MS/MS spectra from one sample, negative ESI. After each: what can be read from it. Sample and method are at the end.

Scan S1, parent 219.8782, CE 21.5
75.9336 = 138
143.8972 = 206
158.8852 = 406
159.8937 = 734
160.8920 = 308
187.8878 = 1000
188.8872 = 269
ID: Reads as inorganic or metal-containing ion. It comes off at 7.9 min.

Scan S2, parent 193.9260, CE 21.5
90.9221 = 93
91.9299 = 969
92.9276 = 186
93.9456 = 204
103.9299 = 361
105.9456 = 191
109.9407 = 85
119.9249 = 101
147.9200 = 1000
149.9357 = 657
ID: Reads as inorganic or metal-containing ion. It comes off at 7.9 min.

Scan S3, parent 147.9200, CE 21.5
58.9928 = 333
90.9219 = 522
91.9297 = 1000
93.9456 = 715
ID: Reads as inorganic or metal-containing ion. It comes off at 7.9 min.

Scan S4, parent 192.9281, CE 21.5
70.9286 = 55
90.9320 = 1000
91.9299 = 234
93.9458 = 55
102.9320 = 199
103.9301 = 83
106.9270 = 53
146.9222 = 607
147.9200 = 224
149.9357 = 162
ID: Reads as inorganic or metal-containing ion. It comes off at 8.0 min.

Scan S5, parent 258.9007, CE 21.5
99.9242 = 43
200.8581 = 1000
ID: Reads as inorganic or metal-containing ion. This scan alone may not settle the call. It comes off at 8.0 min.

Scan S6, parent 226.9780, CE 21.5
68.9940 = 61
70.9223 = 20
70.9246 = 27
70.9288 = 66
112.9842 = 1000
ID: Reads as inorganic or metal-containing ion. This scan alone may not settle the call. It comes off at 8.0 min.

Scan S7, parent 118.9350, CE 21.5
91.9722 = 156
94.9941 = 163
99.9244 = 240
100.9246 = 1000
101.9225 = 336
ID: Reads as inorganic or metal-containing ion. This scan alone may not settle the call. The spectrum may be mixed. It comes off at 8.0 min.

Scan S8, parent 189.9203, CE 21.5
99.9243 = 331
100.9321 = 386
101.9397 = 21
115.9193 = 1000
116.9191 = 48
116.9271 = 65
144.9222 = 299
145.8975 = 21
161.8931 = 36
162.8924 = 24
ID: Reads as inorganic or metal-containing ion. It comes off at 8.0 min.

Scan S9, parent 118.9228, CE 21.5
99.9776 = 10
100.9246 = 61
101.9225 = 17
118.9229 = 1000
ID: Reads as inorganic or metal-containing ion. This scan alone may not settle the call. It comes off at 8.0 min.

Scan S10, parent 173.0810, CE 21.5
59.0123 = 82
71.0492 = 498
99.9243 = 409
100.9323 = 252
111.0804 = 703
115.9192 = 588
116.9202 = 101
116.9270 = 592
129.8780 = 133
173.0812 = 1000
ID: Reads as inorganic or metal-containing ion. It comes off at 8.0 min.

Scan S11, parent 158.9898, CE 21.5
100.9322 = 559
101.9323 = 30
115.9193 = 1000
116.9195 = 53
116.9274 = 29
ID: Reads as inorganic or metal-containing ion. The spectrum may be mixed. It comes off at 8.0 min.

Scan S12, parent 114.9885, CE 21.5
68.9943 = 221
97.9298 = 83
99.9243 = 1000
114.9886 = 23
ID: Reads as inorganic or metal-containing ion. This scan alone may not settle the call. The spectrum may be mixed. It comes off at 8.0 min.

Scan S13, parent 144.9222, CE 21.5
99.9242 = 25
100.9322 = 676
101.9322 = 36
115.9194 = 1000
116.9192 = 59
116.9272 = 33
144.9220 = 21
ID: Reads as inorganic or metal-containing ion. It comes off at 8.0 min.

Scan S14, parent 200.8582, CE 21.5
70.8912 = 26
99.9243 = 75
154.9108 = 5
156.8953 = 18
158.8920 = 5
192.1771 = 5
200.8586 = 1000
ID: Reads as inorganic or metal-containing ion. It comes off at 8.0 min.

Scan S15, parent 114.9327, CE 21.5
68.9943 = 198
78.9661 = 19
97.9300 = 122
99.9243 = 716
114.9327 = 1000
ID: Reads as inorganic or metal-containing ion. This scan alone may not settle the call. It comes off at 8.0 min.

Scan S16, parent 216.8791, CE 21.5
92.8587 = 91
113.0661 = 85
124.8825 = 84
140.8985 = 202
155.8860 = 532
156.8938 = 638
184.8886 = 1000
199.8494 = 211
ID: Reads as inorganic or metal-containing ion. It comes off at 8.0 min.

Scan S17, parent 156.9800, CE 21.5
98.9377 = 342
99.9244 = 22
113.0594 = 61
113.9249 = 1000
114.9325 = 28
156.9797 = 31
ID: Reads as inorganic or metal-containing ion. It comes off at 8.0 min.

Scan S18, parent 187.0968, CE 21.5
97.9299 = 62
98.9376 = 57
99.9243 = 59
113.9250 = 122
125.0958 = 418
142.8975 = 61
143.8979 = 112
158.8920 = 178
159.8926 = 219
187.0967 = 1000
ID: Reads as inorganic or metal-containing ion. This scan alone may not settle the call. It comes off at 8.0 min.

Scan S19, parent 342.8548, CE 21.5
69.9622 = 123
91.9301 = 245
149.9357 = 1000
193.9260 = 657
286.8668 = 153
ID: Reads as inorganic or metal-containing ion. It comes off at 8.0 min.

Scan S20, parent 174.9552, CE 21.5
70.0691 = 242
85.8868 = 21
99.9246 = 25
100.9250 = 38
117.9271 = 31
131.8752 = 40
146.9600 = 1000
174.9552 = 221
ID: Reads as inorganic or metal-containing ion. It comes off at 8.0 min.

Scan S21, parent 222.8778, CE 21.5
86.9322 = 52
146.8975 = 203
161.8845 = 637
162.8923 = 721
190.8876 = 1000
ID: Reads as inorganic or metal-containing ion. It comes off at 8.1 min.

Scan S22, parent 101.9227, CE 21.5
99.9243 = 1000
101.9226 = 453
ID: Reads as inorganic or metal-containing ion. This scan alone may not settle the call. The spectrum may be mixed. It comes off at 8.1 min.

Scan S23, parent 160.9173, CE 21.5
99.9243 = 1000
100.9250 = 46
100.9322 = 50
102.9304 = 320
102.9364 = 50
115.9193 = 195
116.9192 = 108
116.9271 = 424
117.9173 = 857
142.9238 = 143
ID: Reads as inorganic or metal-containing ion. The spectrum may be mixed. It comes off at 8.1 min.

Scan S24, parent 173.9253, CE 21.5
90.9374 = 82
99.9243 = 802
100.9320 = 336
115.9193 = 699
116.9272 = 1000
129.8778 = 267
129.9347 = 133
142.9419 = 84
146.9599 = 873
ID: Reads as inorganic or metal-containing ion. It comes off at 8.1 min.

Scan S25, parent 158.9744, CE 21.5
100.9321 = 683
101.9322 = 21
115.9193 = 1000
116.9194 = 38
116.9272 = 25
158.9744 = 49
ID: Reads as inorganic or metal-containing ion. It comes off at 8.1 min.

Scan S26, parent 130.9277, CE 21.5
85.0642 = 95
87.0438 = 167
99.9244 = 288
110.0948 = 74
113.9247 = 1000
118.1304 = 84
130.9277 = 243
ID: Reads as inorganic or metal-containing ion. It comes off at 8.1 min.

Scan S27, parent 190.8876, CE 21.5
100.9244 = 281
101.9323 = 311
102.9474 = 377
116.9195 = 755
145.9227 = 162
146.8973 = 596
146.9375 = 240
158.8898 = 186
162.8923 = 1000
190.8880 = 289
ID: Reads as inorganic or metal-containing ion. The spectrum may be mixed. It comes off at 8.1 min.

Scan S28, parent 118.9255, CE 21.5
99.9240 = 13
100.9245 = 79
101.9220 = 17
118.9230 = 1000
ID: Reads as inorganic or metal-containing ion. It comes off at 8.1 min.

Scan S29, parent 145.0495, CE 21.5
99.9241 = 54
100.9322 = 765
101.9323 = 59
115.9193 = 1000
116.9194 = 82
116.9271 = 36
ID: Reads as inorganic or metal-containing ion. The spectrum may be mixed. It comes off at 8.1 min.

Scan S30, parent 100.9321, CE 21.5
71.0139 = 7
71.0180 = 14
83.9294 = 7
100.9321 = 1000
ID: Reads as inorganic or metal-containing ion. This scan alone may not settle the call. It comes off at 8.1 min.

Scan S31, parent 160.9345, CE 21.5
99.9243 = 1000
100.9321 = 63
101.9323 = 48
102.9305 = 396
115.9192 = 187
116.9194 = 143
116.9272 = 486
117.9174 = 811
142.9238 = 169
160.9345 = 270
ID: Reads as inorganic or metal-containing ion. The spectrum may be mixed. It comes off at 8.1 min.

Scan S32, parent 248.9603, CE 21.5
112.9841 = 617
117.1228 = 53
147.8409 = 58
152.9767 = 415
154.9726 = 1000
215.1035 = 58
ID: Reads as inorganic or metal-containing ion. It comes off at 8.1 min.

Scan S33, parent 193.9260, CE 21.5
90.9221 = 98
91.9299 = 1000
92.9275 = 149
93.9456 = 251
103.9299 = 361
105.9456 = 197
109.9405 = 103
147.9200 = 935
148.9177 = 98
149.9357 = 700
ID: Reads as inorganic or metal-containing ion. It comes off at 8.1 min.

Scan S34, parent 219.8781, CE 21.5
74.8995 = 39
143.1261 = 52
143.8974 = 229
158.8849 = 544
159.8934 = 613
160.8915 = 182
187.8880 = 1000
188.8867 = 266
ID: Reads as inorganic or metal-containing ion. It comes off at 8.1 min.

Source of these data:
Organism: Solanum lycopersicum
Mass spectrometer: Thermo Q Exactive Plus Orbitrap
Study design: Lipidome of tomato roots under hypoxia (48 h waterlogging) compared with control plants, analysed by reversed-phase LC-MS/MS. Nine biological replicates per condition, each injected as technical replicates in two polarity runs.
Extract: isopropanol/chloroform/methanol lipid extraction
Treatment: hypoxia (48 h waterlogging)
Method: C30 reversed phase, negative mode
Material: roots
Strain: Moneymaker
Dataset: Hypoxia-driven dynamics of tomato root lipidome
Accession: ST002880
